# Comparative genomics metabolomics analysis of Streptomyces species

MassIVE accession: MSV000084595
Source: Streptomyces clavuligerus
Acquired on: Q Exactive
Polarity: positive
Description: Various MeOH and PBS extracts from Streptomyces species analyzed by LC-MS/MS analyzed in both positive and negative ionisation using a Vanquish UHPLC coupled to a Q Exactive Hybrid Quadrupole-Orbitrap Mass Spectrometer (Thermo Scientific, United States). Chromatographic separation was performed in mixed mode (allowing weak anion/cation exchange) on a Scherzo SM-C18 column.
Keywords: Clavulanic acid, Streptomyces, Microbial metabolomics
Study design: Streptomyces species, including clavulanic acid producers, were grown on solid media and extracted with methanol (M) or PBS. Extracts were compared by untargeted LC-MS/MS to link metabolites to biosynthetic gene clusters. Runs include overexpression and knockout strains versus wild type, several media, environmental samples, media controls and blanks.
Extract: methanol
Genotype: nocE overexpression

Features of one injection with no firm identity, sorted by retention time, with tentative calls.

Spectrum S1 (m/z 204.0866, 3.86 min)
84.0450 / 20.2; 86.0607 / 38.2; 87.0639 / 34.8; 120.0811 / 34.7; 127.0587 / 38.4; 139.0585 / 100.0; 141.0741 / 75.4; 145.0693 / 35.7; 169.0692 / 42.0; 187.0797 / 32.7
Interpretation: Ion formula probably C8H14NO5+. This scan alone may not settle the call. Much of the strong signal is not assigned to this ion.

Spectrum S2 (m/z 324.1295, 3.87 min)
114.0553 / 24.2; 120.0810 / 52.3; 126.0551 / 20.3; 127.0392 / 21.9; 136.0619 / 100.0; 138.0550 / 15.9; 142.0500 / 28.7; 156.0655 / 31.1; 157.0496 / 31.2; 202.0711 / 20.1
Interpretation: Ion formula probably C12H22NO9+.
Peak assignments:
114.0553 C5H8NO2+
120.0810 C8H10N+
126.0551 C6H8NO2+
127.0392 C6H7O3+
138.0550 C7H8NO2+
142.0500 C6H8NO3+
156.0655 C7H10NO3+
157.0496 C7H9O4+
202.0711 C8H12NO5+

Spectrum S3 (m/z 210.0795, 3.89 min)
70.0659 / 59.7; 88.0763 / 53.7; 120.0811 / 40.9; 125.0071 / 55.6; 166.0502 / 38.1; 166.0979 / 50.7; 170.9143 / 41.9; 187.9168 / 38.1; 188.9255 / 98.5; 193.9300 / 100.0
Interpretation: Ion formula probably C7H16NO4S+. This scan alone may not settle the call. Much of the strong signal is not assigned to this ion.

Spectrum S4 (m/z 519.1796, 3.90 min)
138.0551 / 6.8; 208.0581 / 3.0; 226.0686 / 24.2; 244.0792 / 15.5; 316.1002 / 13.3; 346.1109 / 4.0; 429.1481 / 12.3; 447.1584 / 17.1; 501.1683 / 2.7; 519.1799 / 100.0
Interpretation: [M+Na]+ of C19H32N2O13, probably (NAG)(NAM)-None, CC(=O)NC1C(OC2C(CO)OC(O)C(NC(C)=O)C2OC(C)C(=O)O)OC(CO)C(O)C1O. Likely class: Organooxygen compounds.
Peak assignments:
138.0551 C7H8NO2+
208.0581 C8H11NNaO4+
226.0686 C8H13NNaO5+
244.0792 C8H15NNaO6+
316.1002 C11H19NNaO8+
346.1109 C12H21NNaO9+
429.1481 C16H26N2NaO10+
447.1584 C16H28N2NaO11+
519.1799 precursor
Candidates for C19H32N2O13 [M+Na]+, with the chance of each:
(NAG)(NAM)-None, CC(=O)NC1C(OC2C(CO)OC(O)C(NC(C)=O)C2OC(C)C(=O)O)OC(CO)C(O)C1O (0.75)
CC(=O)NC(C=O)C(OC(C)C(=O)O)C(OC1OC(CO)C(O)C(O)C1NC(C)=O)C(O)CO (0.10)
beta-MurNAc-(1->4)-GlcpNAc, CC(=O)NC1C(O)OC(CO)C(OC2OC(CO)C(O)C(OC(C)C(=O)O)C2NC(C)=O)C1O (0.03)
not listed (0.12)

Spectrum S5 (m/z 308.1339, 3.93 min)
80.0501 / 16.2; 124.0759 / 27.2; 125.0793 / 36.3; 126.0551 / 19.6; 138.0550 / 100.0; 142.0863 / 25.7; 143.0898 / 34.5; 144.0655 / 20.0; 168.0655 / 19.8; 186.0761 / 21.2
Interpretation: Ion C12H22NO8+, likely [M+H]+ of C12H21NO8; structure open.
Peak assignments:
80.0501 C5H6N+
124.0759 C7H10NO+
126.0551 C6H8NO2+
138.0550 C7H8NO2+
142.0863 C7H12NO2+
144.0655 C6H10NO3+
168.0655 C8H10NO3+
186.0761 C8H12NO4+

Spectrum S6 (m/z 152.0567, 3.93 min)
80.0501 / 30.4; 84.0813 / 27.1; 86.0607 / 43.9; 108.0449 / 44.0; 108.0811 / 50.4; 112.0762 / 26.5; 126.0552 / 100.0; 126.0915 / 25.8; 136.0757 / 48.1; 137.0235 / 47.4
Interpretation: Ion formula C5H6N5O+; adduct and structure open. This scan alone may not settle the call. Much of the strong signal is not assigned to this ion.

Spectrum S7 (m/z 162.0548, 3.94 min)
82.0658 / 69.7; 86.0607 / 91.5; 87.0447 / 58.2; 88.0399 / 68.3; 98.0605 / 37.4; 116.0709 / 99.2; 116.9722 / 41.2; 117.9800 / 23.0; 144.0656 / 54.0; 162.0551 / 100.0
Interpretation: Ion C9H8NO2+, likely [M+H]+ of C9H7NO2; structure open.

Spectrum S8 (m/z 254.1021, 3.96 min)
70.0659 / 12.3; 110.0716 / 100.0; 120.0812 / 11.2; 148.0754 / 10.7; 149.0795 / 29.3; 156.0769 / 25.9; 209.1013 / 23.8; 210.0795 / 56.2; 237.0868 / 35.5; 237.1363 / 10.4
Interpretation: Low-mass fragments fit 120.0812 C8H10N+, 110.0716 C5H8N3+.

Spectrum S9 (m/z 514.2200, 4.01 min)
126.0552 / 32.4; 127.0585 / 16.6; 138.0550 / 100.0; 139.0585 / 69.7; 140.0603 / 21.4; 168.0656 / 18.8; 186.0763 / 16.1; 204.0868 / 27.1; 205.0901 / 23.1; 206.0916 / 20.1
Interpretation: Low-mass fragments fit 168.0656 C8H10NO3+, 138.0550 C7H8NO2+, 126.0552 C6H8NO2+.

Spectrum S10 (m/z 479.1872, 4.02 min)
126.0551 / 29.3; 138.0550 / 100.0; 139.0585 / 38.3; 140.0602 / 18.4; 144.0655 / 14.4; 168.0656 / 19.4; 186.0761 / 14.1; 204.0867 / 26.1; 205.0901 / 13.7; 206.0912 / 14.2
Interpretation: [M+H-H2O]+ of C19H32N2O13; probably (NAG)(NAM)-None, CC(=O)NC1C(OC2C(CO)OC(O)C(NC(C)=O)C2OC(C)C(=O)O)OC(CO)C(O)C1O or a near isomer. Likely class: Organooxygen compounds.
Peak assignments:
126.0551 C6H8NO2+
138.0550 C7H8NO2+
144.0655 C6H10NO3+
168.0656 C8H10NO3+
186.0761 C8H12NO4+
204.0867 C8H14NO5+
Candidates, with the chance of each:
(NAG)(NAM)-None, CC(=O)NC1C(OC2C(CO)OC(O)C(NC(C)=O)C2OC(C)C(=O)O)OC(CO)C(O)C1O as [M+H-H2O]+ (0.12)
(NAG)(anNAM)-None, CC(=O)NC1C(OC2C3COC(O3)C(NC(C)=O)C2OC(C)C(=O)O)OC(CO)C(O)C1O as [M+H]+ (0.04)
not listed (0.84)

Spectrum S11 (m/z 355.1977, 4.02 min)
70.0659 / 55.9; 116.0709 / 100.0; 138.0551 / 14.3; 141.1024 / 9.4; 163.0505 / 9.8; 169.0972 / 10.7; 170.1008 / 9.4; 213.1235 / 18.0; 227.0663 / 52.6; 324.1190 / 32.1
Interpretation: [M+H]+ of C16H26N4O5; a weak lead is Ala-Ala-Pro-Pro, CC(N)C(=O)NC(C)C(=O)N1CCCC1C(=O)N1CCCC1C(=O)O or something close to it. Likely class: Polypeptides.
Peak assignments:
70.0659 C4H8N+
116.0709 C5H10NO2+
138.0551 C7H8NO2+
141.1024 C7H13N2O+
163.0505 C8H7N2O2+
169.0972 C8H13N2O2+
213.1235 C10H17N2O3+
227.0663 C9H11N2O5+
Candidates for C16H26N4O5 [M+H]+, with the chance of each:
Ala-Ala-Pro-Pro, CC(N)C(=O)NC(C)C(=O)N1CCCC1C(=O)N1CCCC1C(=O)O (0.20)
CC(N)C(=O)N1CCCC1C(=O)NC(C)C(=O)N1CCCC1C(=O)O (0.09)
not listed (0.71)

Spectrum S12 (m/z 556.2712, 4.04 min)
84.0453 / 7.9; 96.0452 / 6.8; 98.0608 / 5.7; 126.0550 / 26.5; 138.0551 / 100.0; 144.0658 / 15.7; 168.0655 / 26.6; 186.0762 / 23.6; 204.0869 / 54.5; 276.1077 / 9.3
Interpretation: Ion C22H42N3O13+, likely [M+NH4]+ of C22H38N2O13; structure open. Likely class: Organooxygen compounds.
Peak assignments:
84.0453 C4H6NO+
96.0452 C5H6NO+
98.0608 C5H8NO+
126.0550 C6H8NO2+
138.0551 C7H8NO2+
144.0658 C6H10NO3+
168.0655 C8H10NO3+
186.0762 C8H12NO4+
204.0869 C8H14NO5+
276.1077 C11H18NO7+

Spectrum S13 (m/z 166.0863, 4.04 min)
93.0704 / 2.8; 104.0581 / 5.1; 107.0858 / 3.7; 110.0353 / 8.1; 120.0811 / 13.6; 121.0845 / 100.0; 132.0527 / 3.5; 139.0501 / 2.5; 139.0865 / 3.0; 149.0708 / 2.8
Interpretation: Ion formula C9H12NO2+; adduct and structure open. Possibly formed in the source. Much of the strong signal is not assigned to this ion.

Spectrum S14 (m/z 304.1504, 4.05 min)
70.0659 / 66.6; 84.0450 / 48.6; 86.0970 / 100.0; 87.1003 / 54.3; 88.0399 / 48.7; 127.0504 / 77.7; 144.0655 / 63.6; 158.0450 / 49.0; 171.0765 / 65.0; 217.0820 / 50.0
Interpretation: Ion formula probably C12H22N3O6+.
Peak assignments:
70.0659 C4H8N+
84.0450 C4H6NO+
86.0970 C5H12N+
88.0399 C3H6NO2+
127.0504 C5H7N2O2+
144.0655 C6H10NO3+
158.0450 C6H8NO4+
171.0765 C7H11N2O3+
217.0820 C8H13N2O5+

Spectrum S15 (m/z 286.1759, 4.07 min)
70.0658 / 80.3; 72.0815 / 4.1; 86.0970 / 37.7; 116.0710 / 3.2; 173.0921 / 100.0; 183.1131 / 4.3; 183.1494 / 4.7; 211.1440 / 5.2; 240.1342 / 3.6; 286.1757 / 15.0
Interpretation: [M+H]+ of C13H23N3O4; a weak lead is Ile-Pro-Gly, CCC(C)C(N)C(=O)N1CCCC1C(=O)NCC(=O)O or something close to it. Likely class: Carboxylic acids and derivatives.
Peak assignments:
70.0658 C4H8N+
72.0815 C4H10N+
86.0970 C5H12N+
173.0921 C7H13N2O3+
183.1131 C9H15N2O2+
183.1494 C10H19N2O+
211.1440 C11H19N2O2+
286.1757 precursor
Candidates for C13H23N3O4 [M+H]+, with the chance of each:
Leu-Pro-Gly, CC(C)CC(N)C(=O)N1CCCC1C(=O)NCC(=O)O (0.30)
Ile-Pro-Gly, CCC(C)C(N)C(=O)N1CCCC1C(=O)NCC(=O)O (0.10)
not listed (0.60)

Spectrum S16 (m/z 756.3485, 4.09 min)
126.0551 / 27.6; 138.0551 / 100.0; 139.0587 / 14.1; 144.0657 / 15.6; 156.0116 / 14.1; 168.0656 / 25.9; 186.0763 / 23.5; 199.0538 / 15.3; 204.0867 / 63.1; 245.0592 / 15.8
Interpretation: Low-mass fragments fit 168.0656 C8H10NO3+, 144.0657 C6H10NO3+, 138.0551 C7H8NO2+, 126.0551 C6H8NO2+.

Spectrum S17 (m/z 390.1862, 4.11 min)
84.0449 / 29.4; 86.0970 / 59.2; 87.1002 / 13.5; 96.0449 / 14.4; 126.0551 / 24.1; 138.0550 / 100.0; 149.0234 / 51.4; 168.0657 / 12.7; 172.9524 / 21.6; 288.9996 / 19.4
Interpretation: Ion formula probably C16H28N3O8+. This scan alone may not settle the call.
Peak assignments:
84.0449 C4H6NO+
86.0970 C5H12N+
96.0449 C5H6NO+
126.0551 C6H8NO2+
138.0550 C7H8NO2+
149.0234 C8H5O3+
168.0657 C8H10NO3+
Candidates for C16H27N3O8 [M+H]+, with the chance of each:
Glu-Leu-Glu, CC(C)CC(NC(=O)C(N)CCC(=O)O)C(=O)NC(CCC(=O)O)C(=O)O (0.38)
Glu-Ile-Glu, CCC(C)C(NC(=O)C(N)CCC(=O)O)C(=O)NC(CCC(=O)O)C(=O)O (0.03)
not listed (0.59)

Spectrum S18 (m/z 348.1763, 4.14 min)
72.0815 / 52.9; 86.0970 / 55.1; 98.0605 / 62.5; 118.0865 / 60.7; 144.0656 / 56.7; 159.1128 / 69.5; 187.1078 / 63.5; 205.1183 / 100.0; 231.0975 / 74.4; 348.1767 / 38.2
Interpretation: [M+H]+ of C14H25N3O7; a weak lead is CC(C)C(NC(=O)C(CO)NC(=O)CCCC(N)C(=O)O)C(=O)O or something close to it. Likely class: Carboxylic acids and derivatives.
Peak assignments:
72.0815 C4H10N+
86.0970 C5H12N+
98.0605 C5H8NO+
118.0865 C5H12NO2+
144.0656 C6H10NO3+
159.1128 C7H15N2O2+
187.1078 C8H15N2O3+
205.1183 C8H17N2O4+
231.0975 C9H15N2O5+
348.1767 precursor
Candidates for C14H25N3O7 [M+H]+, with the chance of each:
CC(C)C(NC(=O)C(CO)NC(=O)CCCC(N)C(=O)O)C(=O)O (0.55)
CCCC(NC(=O)C(CO)NC(=O)CCCC(N)C(=O)O)C(=O)O (0.06)
not listed (0.39)

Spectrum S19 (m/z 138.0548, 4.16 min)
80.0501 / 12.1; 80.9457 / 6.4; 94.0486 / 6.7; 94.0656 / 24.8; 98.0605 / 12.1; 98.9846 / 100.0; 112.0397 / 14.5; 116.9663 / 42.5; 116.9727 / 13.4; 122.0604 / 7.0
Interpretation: Ion formula C7H8NO2+; adduct and structure open. Possibly formed in the source. Much of the strong signal is not assigned to this ion.

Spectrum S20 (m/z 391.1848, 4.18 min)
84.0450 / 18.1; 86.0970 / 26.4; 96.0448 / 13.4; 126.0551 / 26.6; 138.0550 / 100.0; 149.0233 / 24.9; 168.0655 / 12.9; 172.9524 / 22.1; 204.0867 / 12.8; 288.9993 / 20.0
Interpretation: Low-mass fragments fit 168.0655 C8H10NO3+, 138.0550 C7H8NO2+, 126.0551 C6H8NO2+, 96.0448 C5H6NO+, 86.0970 C5H12N+, 84.0450 C4H6NO+.

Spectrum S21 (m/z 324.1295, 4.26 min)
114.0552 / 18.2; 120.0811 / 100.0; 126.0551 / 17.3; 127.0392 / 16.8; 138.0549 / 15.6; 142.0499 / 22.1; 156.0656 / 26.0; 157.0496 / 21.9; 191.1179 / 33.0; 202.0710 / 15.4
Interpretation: Low-mass fragments fit 156.0656 C7H10NO3+, 142.0499 C6H8NO3+, 127.0392 C6H7O3+, 126.0551 C6H8NO2+, 120.0811 C8H10N+, 114.0552 C5H8NO2+.

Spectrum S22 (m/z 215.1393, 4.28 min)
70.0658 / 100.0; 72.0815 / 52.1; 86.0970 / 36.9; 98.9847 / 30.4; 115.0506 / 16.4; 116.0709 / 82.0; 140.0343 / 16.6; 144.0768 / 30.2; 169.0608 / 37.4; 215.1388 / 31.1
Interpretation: Ion C10H19N2O3+, likely [M+H]+ of C10H18N2O3; structure open. Likely class: Carboxylic acids and derivatives.
Peak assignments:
70.0658 C4H8N+
72.0815 C4H10N+
86.0970 C5H12N+
115.0506 C4H7N2O2+
116.0709 C5H10NO2+
215.1388 precursor

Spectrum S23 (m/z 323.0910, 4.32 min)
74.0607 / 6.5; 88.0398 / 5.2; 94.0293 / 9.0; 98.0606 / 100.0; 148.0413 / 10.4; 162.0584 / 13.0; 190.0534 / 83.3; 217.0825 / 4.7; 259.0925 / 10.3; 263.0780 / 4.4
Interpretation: Ion C11H19N2O7S+, likely [M+H]+ of C11H18N2O7S; structure open. Likely class: Carboxylic acids and derivatives.
Peak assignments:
74.0607 C3H8NO+
88.0398 C3H6NO2+
94.0293 C5H4NO+
98.0606 C5H8NO+
162.0584 C6H12NO2S+
190.0534 C7H12NO3S+
217.0825 C8H13N2O5+
259.0925 C10H15N2O6+
Candidates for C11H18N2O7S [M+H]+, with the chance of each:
CC(=O)NC(CCS(C)=O)C(=O)NC(CC(=O)O)C(=O)O (in silico) (0.16)
not listed (0.84)

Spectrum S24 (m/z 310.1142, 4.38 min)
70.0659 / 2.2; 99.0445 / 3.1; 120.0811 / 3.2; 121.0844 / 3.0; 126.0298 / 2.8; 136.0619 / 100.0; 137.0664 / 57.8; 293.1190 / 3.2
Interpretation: Ion formula probably C12H16N5O5+.
Peak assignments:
136.0619 C5H6N5+
Candidates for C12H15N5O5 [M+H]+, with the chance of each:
CC(=O)OCC1OC(n2cnc3c(N)ncnc32)C(O)C1O (0.16)
CC(=O)Nc1ncnc2c1ncn2C1OC(CO)C(O)C1O (0.04)
not listed (0.80)

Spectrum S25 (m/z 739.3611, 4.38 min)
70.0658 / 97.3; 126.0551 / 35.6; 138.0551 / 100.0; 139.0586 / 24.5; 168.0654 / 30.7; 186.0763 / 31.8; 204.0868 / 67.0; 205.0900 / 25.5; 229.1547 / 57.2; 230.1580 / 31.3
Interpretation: Low-mass fragments fit 138.0551 C7H8NO2+, 126.0551 C6H8NO2+, 70.0658 C4H8N+.

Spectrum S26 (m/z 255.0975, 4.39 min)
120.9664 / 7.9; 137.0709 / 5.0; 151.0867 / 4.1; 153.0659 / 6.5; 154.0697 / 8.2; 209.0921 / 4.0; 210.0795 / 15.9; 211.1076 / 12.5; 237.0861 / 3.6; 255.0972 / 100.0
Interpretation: Ion formula probably C11H15N2O5+.
Peak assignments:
137.0709 C7H9N2O+
151.0867 C8H11N2O+
153.0659 C7H9N2O2+
209.0921 C10H13N2O3+
211.1076 C10H15N2O3+
255.0972 precursor

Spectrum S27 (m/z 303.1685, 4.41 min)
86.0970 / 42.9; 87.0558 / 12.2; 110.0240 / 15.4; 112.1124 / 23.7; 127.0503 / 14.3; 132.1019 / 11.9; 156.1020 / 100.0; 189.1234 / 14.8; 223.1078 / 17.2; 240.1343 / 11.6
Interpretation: Low-mass fragments fit 156.1020 C8H14NO2+, 132.1019 C6H14NO2+, 127.0503 C5H7N2O2+, 112.1124 C7H14N+, 110.0240 C5H4NO2+, 87.0558 C3H7N2O+, 86.0970 C5H12N+.

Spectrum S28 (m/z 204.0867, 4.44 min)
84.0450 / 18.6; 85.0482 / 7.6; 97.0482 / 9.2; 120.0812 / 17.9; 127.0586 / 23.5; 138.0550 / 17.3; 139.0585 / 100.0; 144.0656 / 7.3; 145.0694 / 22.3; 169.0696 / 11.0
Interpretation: Ion formula C8H14NO5+; adduct and structure open. Possibly formed in the source. Much of the strong signal is not assigned to this ion.

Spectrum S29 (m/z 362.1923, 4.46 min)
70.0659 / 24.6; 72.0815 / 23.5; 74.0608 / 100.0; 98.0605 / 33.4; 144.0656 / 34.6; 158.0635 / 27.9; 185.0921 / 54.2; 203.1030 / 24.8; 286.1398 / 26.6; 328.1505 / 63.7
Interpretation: Ion C15H28N3O7+, likely [M+H]+ of C15H27N3O7; structure open.
Peak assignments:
70.0659 C4H8N+
72.0815 C4H10N+
74.0608 C3H8NO+
98.0605 C5H8NO+
144.0656 C6H10NO3+
185.0921 C8H13N2O3+
203.1030 C8H15N2O4+
286.1398 C12H20N3O5+
328.1505 C14H22N3O6+

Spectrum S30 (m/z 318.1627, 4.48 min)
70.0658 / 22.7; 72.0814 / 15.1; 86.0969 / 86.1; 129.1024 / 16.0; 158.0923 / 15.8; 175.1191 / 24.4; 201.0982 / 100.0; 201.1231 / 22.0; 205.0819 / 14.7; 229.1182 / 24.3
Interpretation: Low-mass fragments fit 129.1024 C6H13N2O+, 86.0969 C5H12N+, 72.0814 C4H10N+, 70.0658 C4H8N+.

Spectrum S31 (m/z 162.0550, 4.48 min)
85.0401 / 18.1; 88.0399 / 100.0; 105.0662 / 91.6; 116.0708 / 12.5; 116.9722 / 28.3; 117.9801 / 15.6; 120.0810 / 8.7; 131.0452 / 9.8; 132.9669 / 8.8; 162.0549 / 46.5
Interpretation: Ion formula probably C9H8NO2+.

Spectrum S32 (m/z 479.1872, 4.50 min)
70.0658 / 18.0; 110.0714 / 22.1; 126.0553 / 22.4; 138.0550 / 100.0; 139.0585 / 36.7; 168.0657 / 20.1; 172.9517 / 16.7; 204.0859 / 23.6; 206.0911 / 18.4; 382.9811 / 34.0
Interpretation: [M+H-H2O]+ of C19H32N2O13; probably (NAG)(NAM)-None, CC(=O)NC1C(OC2C(CO)OC(O)C(NC(C)=O)C2OC(C)C(=O)O)OC(CO)C(O)C1O or a near isomer. Likely class: Organooxygen compounds.
Peak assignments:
70.0658 C4H8N+
126.0553 C6H8NO2+
138.0550 C7H8NO2+
168.0657 C8H10NO3+
Candidates, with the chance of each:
(NAG)(NAM)-None, CC(=O)NC1C(OC2C(CO)OC(O)C(NC(C)=O)C2OC(C)C(=O)O)OC(CO)C(O)C1O as [M+H-H2O]+ (0.11)
(NAG)(anNAM)-None, CC(=O)NC1C(OC2C3COC(O3)C(NC(C)=O)C2OC(C)C(=O)O)OC(CO)C(O)C1O as [M+H]+ (0.04)
not listed (0.85)

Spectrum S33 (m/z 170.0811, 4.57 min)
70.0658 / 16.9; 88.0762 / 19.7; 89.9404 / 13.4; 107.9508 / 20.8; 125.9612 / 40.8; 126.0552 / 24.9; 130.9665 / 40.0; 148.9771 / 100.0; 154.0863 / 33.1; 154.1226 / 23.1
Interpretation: Ion formula probably C8H12NO3+. Much of the strong signal is not assigned to this ion.

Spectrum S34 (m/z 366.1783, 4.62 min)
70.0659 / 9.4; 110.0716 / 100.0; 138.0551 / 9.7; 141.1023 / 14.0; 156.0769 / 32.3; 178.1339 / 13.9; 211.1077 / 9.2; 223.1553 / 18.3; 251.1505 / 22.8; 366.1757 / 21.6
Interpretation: Candidate ion formulas, none certain: C16H24N5O5+ 0.35; C14H29N3O6P+ 0.22. Low-mass fragments fit 156.0769 C6H10N3O2+, 141.1023 C7H13N2O+, 138.0551 C7H8NO2+, 110.0716 C5H8N3+.
